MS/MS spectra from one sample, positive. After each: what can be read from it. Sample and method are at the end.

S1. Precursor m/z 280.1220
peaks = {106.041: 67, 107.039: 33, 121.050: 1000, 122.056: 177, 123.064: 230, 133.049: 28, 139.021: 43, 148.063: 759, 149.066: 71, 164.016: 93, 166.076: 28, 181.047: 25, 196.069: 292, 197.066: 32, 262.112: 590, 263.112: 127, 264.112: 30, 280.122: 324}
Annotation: C12H18N5OS+; most likely C12H17N5OS as [M+H]+. No structure assigned. (p = 0.76). tR 11.2 min.
Peak formulas, by exact mass: 121.050 C5H5N4+ loss of C7H13NOS; 123.064 C5H7N4+ loss of C7H11NOS; 139.021 C7H7OS+ loss of C5H11N5; 164.016 C8H6NOS+ loss of C4H12N4; 262.112 C12H16N5S+ loss of H2O; 280.122 C12H18N5OS+ precursor
Structure candidates for C12H17N5OS [M+H]+, most likely first: CSc1nc(NCC=C(C)CO)c2c(ncn2C)n1, p=0.13; not listed, p=0.87

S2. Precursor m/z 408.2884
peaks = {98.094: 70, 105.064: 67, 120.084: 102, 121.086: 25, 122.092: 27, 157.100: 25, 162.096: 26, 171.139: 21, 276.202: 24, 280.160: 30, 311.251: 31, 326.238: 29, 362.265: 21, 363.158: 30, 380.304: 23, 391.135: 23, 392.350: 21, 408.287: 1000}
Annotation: Small ions: 171.139 C10H19O2+, 98.094 C6H12N+. Formula: undetermined. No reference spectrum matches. tR 11.1 min.

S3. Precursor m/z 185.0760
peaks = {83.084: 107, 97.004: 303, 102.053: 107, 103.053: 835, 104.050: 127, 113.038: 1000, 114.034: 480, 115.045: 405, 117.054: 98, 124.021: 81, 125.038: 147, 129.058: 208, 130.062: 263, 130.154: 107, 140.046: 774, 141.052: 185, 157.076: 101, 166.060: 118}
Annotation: Small ions: 83.084 C6H11+. Formula: undetermined. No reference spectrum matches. tR 11.1 min.

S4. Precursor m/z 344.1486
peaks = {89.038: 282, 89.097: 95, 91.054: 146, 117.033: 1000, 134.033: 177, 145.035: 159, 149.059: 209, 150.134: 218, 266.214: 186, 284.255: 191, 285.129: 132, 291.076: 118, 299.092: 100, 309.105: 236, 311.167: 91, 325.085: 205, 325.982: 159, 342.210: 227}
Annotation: C19H22NO5+; most likely C19H21NO5 as [M+H]+. No structure assigned. tR 11.0 min.

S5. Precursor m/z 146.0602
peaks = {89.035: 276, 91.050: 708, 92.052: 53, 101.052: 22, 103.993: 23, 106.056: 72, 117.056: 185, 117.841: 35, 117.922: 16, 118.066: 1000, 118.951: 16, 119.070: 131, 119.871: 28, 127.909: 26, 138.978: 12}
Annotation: Composition C9H8NO+; not identified further. This scan alone may not settle the call. (p = 0.98). tR 9.9 min.
Peak formulas, by exact mass: 118.066 C8H8N+ loss of CO

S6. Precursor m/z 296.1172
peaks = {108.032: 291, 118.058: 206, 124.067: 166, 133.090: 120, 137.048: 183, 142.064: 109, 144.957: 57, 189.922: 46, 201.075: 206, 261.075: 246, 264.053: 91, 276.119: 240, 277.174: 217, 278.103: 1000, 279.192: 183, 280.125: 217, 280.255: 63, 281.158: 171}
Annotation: Tentative composition C14H19ClN3O2+. (p = 0.51). tR 11.4 min.
Peak formulas, by exact mass: 137.048 C4H10ClN2O+ loss of C10H9NO; 142.064 C10H8N+ loss of C4H11ClN2O2; 261.075 C14H14ClN2O+ loss of H2O + NH3; 278.103 C14H17ClN3O+ loss of H2O
Structure candidates for C14H18ClN3O2 [M+H]+, most likely first: Cn1c(CCCC(=O)O)nc2cc(NCCCl)ccc21, p=0.44; not listed, p=0.56

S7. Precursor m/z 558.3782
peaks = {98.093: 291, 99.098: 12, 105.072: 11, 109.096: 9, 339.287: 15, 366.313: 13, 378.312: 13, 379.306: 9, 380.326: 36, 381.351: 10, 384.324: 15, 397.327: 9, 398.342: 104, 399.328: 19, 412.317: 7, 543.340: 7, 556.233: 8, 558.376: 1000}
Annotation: C33H52NO6+; most likely C33H51NO6 as [M+H]+. No structure assigned. tR 10.9 min.

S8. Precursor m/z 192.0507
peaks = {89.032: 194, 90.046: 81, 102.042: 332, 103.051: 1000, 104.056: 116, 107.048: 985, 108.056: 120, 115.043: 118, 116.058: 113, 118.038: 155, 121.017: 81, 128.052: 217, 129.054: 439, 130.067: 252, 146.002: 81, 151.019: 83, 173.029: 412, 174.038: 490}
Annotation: Neutral losses: H2O to 174.038. Formula: undetermined. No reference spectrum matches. tR 11.2 min.

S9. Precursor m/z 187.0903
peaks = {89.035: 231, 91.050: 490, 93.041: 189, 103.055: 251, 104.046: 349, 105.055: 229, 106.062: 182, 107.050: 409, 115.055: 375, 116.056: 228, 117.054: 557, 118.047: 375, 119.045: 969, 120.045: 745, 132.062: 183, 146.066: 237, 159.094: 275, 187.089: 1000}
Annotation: Neutral losses: CO to 159.094. Formula: undetermined. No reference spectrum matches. tR 10.4 min.

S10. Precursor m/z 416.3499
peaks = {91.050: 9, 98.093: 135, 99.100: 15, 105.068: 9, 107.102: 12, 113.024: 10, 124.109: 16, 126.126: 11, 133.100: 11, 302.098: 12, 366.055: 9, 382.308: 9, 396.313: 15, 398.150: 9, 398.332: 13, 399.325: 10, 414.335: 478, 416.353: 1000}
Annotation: Composition C27H46NO2+; not identified further. tR 11.1 min.

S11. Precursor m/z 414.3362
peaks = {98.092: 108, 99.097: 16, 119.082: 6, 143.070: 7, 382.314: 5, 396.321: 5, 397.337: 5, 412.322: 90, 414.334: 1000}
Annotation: Composition C27H44NO2+; not identified further. tR 11.5 min.

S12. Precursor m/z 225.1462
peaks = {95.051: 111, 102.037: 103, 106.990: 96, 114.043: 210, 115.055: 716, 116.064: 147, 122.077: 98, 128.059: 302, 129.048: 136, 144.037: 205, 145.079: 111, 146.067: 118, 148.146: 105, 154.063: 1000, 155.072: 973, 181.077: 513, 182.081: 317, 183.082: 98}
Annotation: Tentative composition C13H21O3+. This scan alone may not settle the call. Much of the strong signal is not assigned to this ion. tR 9.8 min.

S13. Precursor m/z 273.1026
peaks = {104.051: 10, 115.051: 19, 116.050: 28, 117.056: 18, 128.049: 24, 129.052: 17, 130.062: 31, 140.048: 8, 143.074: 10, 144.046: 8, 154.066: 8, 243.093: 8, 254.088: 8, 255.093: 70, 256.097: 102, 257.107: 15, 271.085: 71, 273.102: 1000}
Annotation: Candidate ion formulas, none certain: C15H14FN2O2+ (score 0.71, explains 83%). If right, neutral C15H13FN2O2, [M+H]+. If C15H14FN2O2+: main product ions: 255.093 C15H12FN2O+, 243.093 C14H12FN2O+, 144.046 C6H7FNO2+, 115.051 C4H7N2O2+. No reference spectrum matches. tR 11.2 min.

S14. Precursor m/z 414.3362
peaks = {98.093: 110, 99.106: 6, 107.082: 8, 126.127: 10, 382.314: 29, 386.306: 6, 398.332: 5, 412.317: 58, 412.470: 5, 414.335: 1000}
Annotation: Composition C27H44NO2+; not identified further. tR 10.9 min.

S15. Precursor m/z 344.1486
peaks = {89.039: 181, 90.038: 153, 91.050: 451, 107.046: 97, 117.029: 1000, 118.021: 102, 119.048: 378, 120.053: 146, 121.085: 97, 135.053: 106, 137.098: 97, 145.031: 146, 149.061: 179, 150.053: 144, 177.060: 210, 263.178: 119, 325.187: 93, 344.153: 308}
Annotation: Composition C19H22NO5+; not identified further. Much of the strong signal is not assigned to this ion. tR 11.5 min.

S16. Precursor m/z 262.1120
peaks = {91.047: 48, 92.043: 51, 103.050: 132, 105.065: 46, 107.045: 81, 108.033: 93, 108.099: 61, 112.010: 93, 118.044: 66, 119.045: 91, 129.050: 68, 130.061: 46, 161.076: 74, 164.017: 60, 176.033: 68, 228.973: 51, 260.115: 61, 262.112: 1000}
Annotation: Tentative composition C12H16N5S+. This ion alone may not settle the call. tR 11.2 min.

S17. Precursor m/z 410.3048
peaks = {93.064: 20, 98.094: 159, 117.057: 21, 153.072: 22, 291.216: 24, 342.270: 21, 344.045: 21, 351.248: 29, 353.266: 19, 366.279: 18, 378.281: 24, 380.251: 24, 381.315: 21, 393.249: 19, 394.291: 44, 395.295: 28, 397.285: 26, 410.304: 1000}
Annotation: Composition C27H40NO2+; not identified further. This scan alone may not settle the call. tR 11.3 min.

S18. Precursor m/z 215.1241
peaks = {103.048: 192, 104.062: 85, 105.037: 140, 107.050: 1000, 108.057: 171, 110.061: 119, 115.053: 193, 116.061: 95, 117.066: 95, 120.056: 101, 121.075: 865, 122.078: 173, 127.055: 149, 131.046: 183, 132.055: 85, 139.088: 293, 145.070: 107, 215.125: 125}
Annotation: Small ions: 139.088 C7H11N2O+, 110.061 C6H8NO+. Formula: undetermined. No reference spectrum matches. tR 10.7 min.

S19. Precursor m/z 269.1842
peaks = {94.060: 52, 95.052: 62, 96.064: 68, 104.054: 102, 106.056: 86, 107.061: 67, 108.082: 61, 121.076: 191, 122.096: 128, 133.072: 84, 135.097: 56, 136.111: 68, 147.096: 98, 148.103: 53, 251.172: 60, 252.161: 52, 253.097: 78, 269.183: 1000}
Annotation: Neutral losses: H2O to 251.172. Small ions: 108.082 C7H10N+. Formula: undetermined. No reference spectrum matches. tR 11.0 min.

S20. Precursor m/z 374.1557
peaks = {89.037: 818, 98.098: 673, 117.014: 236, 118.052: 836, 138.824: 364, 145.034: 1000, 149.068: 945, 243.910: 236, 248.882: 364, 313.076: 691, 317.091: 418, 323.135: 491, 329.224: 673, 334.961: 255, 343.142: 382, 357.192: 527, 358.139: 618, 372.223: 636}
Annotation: Tentative composition C20H24NO6+. This scan alone may not settle the call. tR 11.3 min.

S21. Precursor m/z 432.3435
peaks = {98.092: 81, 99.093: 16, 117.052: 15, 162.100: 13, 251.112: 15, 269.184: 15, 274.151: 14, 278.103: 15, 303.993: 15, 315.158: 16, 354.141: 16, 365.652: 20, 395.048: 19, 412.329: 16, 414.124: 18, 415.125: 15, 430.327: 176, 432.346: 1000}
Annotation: Tentative composition C27H46NO3+. This scan alone may not settle the call. tR 10.3 min.

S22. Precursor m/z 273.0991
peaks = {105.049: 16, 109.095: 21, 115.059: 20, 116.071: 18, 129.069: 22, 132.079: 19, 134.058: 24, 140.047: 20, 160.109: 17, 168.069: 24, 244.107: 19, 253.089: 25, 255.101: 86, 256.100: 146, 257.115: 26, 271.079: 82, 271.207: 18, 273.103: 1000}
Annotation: Neutral losses: C2H8NO4P to 132.079. Small ions: 116.071 C5H10NO2+. Formula: undetermined. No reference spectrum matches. tR 10.5 min.

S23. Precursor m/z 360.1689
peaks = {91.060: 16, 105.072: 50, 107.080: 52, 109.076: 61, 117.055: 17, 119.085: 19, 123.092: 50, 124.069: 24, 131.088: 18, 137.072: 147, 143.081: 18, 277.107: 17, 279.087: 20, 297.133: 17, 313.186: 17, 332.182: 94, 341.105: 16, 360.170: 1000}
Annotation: Small ions: 123.092 C7H11N2+, 107.080 C3H11N2O2+. Formula: undetermined. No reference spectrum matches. tR 11.5 min.

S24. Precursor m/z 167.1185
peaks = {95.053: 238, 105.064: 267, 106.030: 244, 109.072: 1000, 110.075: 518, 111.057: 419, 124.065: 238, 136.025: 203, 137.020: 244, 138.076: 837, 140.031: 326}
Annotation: Tentative composition C9H15N2O+. Much of the strong signal is not assigned to this ion. tR 10.8 min.

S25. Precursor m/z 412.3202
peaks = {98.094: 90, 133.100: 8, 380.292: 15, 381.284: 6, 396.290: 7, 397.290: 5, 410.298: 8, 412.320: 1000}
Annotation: Composition C27H42NO2+; not identified further. tR 11.1 min.

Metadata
Organism or sample type: Bacteria (unidentified marine isolate)
Acquired on: micrOTOF-Q II
Study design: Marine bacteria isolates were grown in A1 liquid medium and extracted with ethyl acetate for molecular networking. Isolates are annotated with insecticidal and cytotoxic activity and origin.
This injection: method: C18 reverse phase, ESI positive, micrOTOF-Q II; insecticidal activity class: C; medium: A1 liquid medium; extract: ethyl acetate; material: bacterial culture extract
Title: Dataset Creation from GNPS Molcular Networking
